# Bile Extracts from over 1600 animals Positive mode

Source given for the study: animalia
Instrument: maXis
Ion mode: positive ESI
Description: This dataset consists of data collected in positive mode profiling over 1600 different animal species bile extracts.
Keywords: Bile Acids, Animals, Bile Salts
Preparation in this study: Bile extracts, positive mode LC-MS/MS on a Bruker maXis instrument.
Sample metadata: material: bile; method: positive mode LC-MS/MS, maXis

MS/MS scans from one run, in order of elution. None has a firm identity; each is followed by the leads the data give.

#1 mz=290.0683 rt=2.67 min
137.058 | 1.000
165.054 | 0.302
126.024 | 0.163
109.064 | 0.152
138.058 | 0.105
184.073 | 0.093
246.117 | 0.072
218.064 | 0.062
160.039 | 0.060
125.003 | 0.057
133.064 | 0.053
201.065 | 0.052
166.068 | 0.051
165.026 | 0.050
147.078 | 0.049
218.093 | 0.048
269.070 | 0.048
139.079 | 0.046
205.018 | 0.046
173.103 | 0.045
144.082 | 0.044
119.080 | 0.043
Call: Ion formula probably C11H16NO6S+.

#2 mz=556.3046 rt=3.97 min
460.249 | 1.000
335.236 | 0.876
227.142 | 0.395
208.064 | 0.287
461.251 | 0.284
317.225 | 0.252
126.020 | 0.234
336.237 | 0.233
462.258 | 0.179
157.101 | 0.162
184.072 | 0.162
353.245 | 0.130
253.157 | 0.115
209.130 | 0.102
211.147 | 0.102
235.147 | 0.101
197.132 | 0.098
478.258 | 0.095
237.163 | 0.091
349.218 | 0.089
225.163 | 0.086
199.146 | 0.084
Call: By mass alone: 157.101 C12H13+.

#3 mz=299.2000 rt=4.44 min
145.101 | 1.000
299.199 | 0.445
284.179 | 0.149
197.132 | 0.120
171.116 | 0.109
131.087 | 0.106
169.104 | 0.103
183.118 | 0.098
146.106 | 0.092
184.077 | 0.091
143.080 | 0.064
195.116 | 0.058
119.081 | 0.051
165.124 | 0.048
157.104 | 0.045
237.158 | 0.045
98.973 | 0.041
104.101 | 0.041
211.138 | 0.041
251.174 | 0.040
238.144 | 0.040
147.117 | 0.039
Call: By mass alone: 171.116 C13H15+, 145.101 C11H13+. Ranked ion formulas (unconfirmed): C20H27O2+ (32% of fragment height).

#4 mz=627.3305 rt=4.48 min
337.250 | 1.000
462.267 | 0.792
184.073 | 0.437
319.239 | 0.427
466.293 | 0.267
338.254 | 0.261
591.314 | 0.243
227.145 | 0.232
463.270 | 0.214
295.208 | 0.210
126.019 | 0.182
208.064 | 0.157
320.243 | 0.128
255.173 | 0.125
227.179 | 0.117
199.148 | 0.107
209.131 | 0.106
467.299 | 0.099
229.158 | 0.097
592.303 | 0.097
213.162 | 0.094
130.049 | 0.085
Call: By mass alone: 130.049 C5H8NO3+, 126.019 C5H4NO3+.

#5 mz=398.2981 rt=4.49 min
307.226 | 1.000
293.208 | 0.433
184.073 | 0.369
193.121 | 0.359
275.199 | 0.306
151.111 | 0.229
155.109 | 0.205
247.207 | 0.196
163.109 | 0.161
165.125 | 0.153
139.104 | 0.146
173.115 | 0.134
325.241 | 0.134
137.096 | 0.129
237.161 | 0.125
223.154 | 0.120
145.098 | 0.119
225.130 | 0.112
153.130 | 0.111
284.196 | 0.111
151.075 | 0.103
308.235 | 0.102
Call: No annotation.

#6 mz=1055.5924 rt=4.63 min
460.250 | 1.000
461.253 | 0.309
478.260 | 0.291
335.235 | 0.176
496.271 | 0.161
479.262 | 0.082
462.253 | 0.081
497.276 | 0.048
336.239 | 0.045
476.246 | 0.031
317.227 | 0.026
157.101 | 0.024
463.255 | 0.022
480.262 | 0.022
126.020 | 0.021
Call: C54H91N2O14S2+; most likely C27H45NO7S as [2M+H]+. No structure assigned. This ion alone may not settle the call.

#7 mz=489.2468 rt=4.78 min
171.116 | 1.000 "C13H15+"
299.200 | 0.794 "C20H27O2+ loss of C7H10O6"
145.100 | 0.632 "C11H13+"
183.117 | 0.238 "C14H15+"
113.024 | 0.199 "C5H5O3+"
300.204 | 0.181
173.041 | 0.176
131.033 | 0.175
172.118 | 0.164
253.194 | 0.156 "C19H25+"
184.071 | 0.105
155.033 | 0.092 "C7H7O4+"
147.119 | 0.090
157.100 | 0.079 "C12H13+"
146.104 | 0.070
267.175 | 0.068 "C19H23O+"
197.132 | 0.066 "C15H17+"
169.102 | 0.058 "C13H13+"
131.087 | 0.058
284.178 | 0.052
193.124 | 0.052
238.172 | 0.051
Call: Ion formula probably C27H37O8+.

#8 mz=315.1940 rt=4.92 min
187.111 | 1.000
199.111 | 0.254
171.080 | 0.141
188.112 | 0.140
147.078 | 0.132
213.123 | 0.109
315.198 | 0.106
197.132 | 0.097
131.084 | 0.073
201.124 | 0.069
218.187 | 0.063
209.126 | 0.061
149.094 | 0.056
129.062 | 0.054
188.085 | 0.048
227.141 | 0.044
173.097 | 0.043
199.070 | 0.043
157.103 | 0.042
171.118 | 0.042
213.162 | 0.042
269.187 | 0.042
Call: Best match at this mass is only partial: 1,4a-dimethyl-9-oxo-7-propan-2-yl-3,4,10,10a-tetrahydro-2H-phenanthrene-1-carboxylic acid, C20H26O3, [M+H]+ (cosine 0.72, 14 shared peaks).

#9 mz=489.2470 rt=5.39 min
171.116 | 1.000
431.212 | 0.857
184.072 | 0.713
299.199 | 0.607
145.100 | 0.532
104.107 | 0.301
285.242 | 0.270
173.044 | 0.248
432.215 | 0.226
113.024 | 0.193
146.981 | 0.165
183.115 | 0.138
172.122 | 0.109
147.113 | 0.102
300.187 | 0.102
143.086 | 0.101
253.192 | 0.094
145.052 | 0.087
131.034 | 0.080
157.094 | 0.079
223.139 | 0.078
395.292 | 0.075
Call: By mass alone: 143.086 C11H11+, 113.024 C5H5O3+, 104.107 C5H14NO+. Often a marker: 104.107 (choline); isomers are possible.

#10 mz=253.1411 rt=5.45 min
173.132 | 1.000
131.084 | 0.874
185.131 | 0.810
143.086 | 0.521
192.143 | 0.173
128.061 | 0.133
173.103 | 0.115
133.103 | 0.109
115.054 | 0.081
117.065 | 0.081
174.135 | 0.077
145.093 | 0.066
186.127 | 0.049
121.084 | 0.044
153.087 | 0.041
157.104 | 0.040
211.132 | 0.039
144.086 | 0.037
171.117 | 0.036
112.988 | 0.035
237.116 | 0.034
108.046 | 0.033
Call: By mass alone: 117.065 C4H9N2O2+.

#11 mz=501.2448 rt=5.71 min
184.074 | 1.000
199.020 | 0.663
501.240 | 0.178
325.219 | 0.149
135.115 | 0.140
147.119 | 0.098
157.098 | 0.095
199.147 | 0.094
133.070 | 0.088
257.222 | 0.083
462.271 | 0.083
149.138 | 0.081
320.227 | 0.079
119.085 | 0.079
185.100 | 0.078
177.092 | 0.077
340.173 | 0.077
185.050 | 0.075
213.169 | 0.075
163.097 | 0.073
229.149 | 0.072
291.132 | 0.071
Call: By mass alone: 119.085 C9H11+.

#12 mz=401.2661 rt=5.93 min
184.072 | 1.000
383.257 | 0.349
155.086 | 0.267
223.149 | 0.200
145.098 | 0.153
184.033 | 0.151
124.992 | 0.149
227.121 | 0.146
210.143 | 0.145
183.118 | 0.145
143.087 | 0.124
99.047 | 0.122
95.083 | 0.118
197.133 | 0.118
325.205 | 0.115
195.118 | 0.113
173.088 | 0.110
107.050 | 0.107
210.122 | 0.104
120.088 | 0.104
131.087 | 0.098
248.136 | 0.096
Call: Mass differences fit H2O to 383.257. By mass alone: 155.086 C12H11+.

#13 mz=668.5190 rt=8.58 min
412.280 | 1.000 "C24H39NNaO3+"
668.520 | 0.466 "C40H71NNaO5+ precursor"
413.281 | 0.330
430.289 | 0.120 "C24H41NNaO4+"
184.069 | 0.074
159.120 | 0.059
414.282 | 0.059
200.955 | 0.054
414.242 | 0.044
665.491 | 0.044
252.265 | 0.044
377.200 | 0.043
631.483 | 0.039
247.164 | 0.039
209.111 | 0.038
413.218 | 0.037
180.092 | 0.036
415.237 | 0.036
107.055 | 0.034
387.215 | 0.033
665.430 | 0.032
405.314 | 0.032
Call: Ion formula probably C40H71NNaO5+. This ion alone may not settle the call.

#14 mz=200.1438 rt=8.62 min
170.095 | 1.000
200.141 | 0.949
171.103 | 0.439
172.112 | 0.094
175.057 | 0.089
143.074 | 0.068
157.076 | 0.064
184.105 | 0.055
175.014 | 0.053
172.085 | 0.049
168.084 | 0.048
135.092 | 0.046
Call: By mass alone: 172.112 C12H14N+.

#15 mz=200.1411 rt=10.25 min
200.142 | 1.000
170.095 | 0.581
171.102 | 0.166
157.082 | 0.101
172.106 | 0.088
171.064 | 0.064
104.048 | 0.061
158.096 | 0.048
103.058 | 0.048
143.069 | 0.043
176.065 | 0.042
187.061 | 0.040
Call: By mass alone: 171.102 C9H15O3+, 158.096 C11H12N+.

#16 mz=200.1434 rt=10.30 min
200.143 | 1.000 "C14H18N+ precursor"
170.096 | 0.925 "C12H12N+ loss of C2H6"
171.104 | 0.302 "C12H13N+•"
173.105 | 0.082
143.071 | 0.076
175.060 | 0.064
158.090 | 0.053
172.108 | 0.050
180.095 | 0.049
168.088 | 0.047
Call: Ion formula probably C14H18N+. The call may need more than this one scan.

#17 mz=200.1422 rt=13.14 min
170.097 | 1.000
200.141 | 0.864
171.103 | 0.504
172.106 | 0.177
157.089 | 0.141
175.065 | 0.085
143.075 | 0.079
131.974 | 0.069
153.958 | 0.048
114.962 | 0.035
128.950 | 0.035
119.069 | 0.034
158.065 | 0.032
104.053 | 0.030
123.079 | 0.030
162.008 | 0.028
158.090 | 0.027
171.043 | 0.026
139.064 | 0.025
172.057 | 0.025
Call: By mass alone: 170.097 C12H12N+. Ranked ion formulas (unconfirmed): C14H18N+ (38% of fragment height). Top candidate: [M+H]+ of C14H17N.
